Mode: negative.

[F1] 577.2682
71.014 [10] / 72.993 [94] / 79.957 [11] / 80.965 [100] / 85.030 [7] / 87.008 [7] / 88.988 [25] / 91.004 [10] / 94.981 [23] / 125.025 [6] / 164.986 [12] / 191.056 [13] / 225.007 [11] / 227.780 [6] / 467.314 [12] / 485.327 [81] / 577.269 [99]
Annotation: By mass alone: 85.030 C4H5O2-, 72.993 C2HO3-, 71.014 C3H3O2-. Collision energy 27.5.

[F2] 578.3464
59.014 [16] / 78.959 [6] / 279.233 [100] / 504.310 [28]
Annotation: Assigned ions: 504.310 C25H47NO7P-, 279.233 C18H31O2-, 78.959 O3P-, 59.014 C2H3O2-. A weak lead: LPC 18:2, C26H50NO7P, [M+CH3COO]-. Collision energy 27.5.

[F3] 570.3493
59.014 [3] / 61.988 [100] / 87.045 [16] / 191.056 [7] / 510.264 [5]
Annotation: Tentative formulas, best first: C26H52NO12- (score 0.70, explains 82%). Under C26H52NO12-: peaks explained: 191.056 C7H11O6-, 87.045 C4H7O2-. Collision energy 27.5.

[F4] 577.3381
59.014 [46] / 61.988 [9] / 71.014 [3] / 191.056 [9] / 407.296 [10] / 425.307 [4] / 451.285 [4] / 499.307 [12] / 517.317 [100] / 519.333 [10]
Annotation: Fragment formulas: 519.333 C30H47O7-, 517.317 C30H45O7-, 499.307 C30H43O6-, 59.014 C2H3O2-. Tentative composition C32H49O9-. Collision energy 27.5.

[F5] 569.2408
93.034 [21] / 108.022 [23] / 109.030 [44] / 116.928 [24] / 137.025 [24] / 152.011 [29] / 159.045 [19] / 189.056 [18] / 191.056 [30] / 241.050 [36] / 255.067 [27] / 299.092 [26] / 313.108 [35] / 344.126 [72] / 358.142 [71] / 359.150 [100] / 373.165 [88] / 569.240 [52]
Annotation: Tentative formulas, best first: C28H41O10S- (score 0.71, explains 92%). If right, neutral C28H42O10S, [M-H]-. Under C28H41O10S-: peaks explained: 373.165 C21H25O6-, 359.150 C20H23O6-. Collision energy 27.5.

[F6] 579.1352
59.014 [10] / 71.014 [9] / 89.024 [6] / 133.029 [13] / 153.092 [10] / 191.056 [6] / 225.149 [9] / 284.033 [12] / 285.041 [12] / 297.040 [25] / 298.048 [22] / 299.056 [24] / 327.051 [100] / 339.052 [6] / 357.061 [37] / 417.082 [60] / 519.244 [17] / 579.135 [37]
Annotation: Main product ions: 417.082 C20H17O10-, 327.051 C17H11O7-. Tentatively Luteolin 6-C-glucosyl-O-arabinoside, O=c1cc(-c2ccc(O)c(O)c2)oc2cc(O)c(C3OC(COC4OC(CO)C(O)C4O)C(O)C(O)C3O)c(O)c12 or a related isomer (C26H28O15, [M-H]-). Likely class: Flavonoids. Collision energy 27.5.

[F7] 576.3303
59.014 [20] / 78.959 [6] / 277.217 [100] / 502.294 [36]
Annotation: Main product ions: 502.294 C25H45NO7P-, 277.217 C18H29O2-, 78.959 O3P-, 59.014 C2H3O2-. Ion C28H51NO9P-, likely [M+CH3COO]- of C26H48NO7P; structure open. Likely class: Glycerophospholipids. Collision energy 27.5.

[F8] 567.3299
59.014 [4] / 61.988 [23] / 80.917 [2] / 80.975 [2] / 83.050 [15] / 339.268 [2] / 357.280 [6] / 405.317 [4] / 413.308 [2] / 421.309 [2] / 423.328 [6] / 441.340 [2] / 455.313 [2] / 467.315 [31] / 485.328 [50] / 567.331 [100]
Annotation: By mass alone: 83.050 C5H7O-, 59.014 C2H3O2-. Collision energy 27.5.

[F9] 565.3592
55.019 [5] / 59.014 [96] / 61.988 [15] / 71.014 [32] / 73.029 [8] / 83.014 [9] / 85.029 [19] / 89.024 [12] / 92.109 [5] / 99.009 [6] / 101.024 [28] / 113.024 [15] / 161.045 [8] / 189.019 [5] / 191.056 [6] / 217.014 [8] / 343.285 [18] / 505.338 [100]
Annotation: Tentative formulas, best first: C29H49N4O7- (score 0.57, explains 94%); C28H53O11- (score 0.42, explains 90%). Under C29H49N4O7-: assigned ions: 505.338 C27H45N4O5-, 101.024 C4H5O3-, 71.014 C3H3O2-, 59.014 C2H3O2-. Mass differences fit C2H4O2 to 505.338. Collision energy 27.5.

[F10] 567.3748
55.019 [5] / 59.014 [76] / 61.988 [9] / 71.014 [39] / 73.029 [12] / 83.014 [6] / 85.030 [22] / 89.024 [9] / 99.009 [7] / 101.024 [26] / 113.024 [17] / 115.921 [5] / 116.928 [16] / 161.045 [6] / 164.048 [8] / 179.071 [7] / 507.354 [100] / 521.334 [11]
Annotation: Main product ions: 507.354 C26H51O9-, 71.014 C3H3O2-, 59.014 C2H3O2-. Ion C28H55O11-, likely [M+CH3COO]- of C26H52O9; structure open. Collision energy 27.5.
Chance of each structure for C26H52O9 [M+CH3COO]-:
CCCCCCCCCCCCCCOCCOCCOCCOC1OC(CO)C(O)C(O)C1O (in silico) 0.10
other 0.90

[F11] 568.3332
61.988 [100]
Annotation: Tentative formulas, best first: C26H50NO12- (score 0.88, explains 86%). Collision energy 27.5.

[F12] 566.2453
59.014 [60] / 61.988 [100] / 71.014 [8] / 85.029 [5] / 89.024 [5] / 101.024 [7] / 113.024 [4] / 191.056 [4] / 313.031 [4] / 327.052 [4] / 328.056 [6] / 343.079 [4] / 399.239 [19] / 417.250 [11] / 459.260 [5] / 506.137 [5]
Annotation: Peaks explained: 417.250 C21H37O8-, 399.239 C21H35O7-, 59.014 C2H3O2-. Tentative composition C24H40NO14-. Collision energy 27.5.

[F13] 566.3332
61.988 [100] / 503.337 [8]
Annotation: Tentative formulas, best first: C30H48NO9- (score 0.58, explains 88%). Collision energy 27.5.

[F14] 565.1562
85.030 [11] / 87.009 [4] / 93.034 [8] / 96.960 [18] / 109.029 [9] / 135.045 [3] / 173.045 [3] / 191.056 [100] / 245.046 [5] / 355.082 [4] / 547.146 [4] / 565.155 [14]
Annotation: Tentative formulas, best first: C26H29O14- (score 0.76, explains 91%); C27H25N4O10- (score 0.19, explains 91%). If right, neutral C26H30O14, [M-H]-. Under C26H29O14-: fragments: 191.056 C7H11O6-, 109.029 C6H5O2-, 93.034 C6H5O-, 85.030 C4H5O2-. Collision energy 27.5.

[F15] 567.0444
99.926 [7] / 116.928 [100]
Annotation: Reads as inorganic or metal-containing ion. Collision energy 27.5.

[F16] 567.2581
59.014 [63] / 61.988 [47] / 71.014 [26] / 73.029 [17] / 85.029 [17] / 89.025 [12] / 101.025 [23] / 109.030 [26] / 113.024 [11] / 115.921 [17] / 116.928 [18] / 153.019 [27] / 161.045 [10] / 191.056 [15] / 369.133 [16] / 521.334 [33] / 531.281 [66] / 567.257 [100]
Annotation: Mass differences fit HCl to 531.281. By mass alone: 109.030 C6H5O2-, 71.014 C3H3O2-, 59.014 C2H3O2-. Collision energy 27.5.

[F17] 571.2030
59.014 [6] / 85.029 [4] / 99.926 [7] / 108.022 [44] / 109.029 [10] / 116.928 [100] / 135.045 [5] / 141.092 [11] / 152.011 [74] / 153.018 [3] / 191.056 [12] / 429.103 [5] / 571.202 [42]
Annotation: By mass alone: 141.092 C8H13O2-, 109.029 C6H5O2-, 59.014 C2H3O2-. Collision energy 27.5.

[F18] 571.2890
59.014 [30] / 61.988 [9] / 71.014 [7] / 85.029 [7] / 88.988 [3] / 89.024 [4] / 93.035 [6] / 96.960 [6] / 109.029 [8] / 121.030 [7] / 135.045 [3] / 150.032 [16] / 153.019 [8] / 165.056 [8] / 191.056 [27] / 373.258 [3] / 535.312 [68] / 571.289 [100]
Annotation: Tentative formulas, best first: C27H44ClN4O7- (score 0.18, explains 93%). Mass differences fit HCl to 535.312. By mass alone: 109.029 C6H5O2-, 71.014 C3H3O2-, 59.014 C2H3O2-. Collision energy 27.5.

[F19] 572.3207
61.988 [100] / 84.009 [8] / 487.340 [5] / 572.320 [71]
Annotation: By mass alone: 84.009 C3H2NO2-. Collision energy 27.5.

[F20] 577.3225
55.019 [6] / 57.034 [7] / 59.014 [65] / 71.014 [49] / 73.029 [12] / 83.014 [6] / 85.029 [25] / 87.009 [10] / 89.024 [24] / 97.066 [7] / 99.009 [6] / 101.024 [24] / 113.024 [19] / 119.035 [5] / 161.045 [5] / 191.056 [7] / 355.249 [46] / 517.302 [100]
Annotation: Tentative formulas, best first: C28H49O12- (score 0.89, explains 98%). Under C28H49O12-: main product ions: 517.302 C26H45O10-, 355.249 C20H35O5-, 71.014 C3H3O2-, 59.014 C2H3O2-. Mass differences fit C2H4O2 to 517.302. Collision energy 27.5.

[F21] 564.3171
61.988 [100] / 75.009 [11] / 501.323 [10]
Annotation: Tentative formulas, best first: C30H46NO9- (score 0.88, explains 89%). By mass alone: 75.009 C2H3O3-. Collision energy 27.5.

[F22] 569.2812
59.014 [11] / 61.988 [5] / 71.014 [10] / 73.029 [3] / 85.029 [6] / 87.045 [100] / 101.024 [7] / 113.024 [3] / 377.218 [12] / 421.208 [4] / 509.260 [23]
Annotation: Fragment formulas: 509.260 C23H41O12-, 377.218 C18H33O8-, 87.045 C4H7O2-. Tentative composition C25H45O14-. Collision energy 27.5.

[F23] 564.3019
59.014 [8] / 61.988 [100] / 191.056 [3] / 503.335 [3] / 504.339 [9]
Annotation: Tentative formulas, best first: C26H46NO12- (score 0.86, explains 71%). By mass alone: 59.014 C2H3O2-. Collision energy 27.5.

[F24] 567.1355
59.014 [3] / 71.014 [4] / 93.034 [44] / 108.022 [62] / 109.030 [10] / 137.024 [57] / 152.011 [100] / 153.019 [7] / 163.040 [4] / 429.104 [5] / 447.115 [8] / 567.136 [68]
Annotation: Main product ions: 137.024 C7H5O3-, 93.034 C6H5O-. Tentatively O=C(OCC1(O)COC(OC2C(Oc3ccc(O)c(C(=O)O)c3)OC(CO)C(O)C2O)C1O)c1ccc(O)cc1 or a related isomer (C25H28O15, [M-H]-). Collision energy 27.5.
Chance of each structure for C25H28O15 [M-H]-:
O=C(OCC1(O)COC(OC2C(Oc3ccc(O)c(C(=O)O)c3)OC(CO)C(O)C2O)C1O)c1ccc(O)cc1 0.53
other 0.47

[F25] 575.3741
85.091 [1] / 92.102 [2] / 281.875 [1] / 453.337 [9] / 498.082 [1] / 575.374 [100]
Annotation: Tentative formulas, best first: C37H51O5- (score 0.09, explains 38%). Collision energy 27.5.

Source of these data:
Study organism: Nerium oleander
Acquired on: Q Exactive
Dataset: Reference metabolome of Nerium oleander, several tissues, redundant spectra removed
